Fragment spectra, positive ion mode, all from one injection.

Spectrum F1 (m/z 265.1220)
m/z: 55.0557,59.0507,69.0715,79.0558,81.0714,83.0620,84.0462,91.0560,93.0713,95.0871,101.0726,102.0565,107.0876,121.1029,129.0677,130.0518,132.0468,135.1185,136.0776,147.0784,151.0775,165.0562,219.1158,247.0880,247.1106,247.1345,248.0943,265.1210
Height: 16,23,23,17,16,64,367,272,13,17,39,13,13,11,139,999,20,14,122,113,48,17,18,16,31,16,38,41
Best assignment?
Ion formula probably C18H17O2+. This spectrum alone may not be enough to confirm it. Much of the strong signal is not assigned to this ion. Observed at 328 s.

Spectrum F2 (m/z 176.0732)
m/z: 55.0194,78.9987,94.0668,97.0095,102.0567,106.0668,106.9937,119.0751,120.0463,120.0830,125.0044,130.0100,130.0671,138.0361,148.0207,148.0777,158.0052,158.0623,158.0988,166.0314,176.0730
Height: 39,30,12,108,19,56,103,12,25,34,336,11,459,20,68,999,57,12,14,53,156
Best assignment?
Losses from the precursor: CO to 148.0777, CH2O2 to 130.0671. Observed at 351 s.

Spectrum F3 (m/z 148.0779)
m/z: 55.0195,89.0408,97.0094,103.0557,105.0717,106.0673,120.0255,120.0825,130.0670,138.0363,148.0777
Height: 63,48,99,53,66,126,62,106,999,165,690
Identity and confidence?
Losses from the precursor: H2O to 130.0670, CO to 120.0825, C2H2O to 106.0673. Observed at 351 s.

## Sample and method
Species: Homo sapiens
Study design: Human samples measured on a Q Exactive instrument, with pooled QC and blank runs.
Method: Q Exactive
Dataset: data grenoble-08-06-2020-blabla
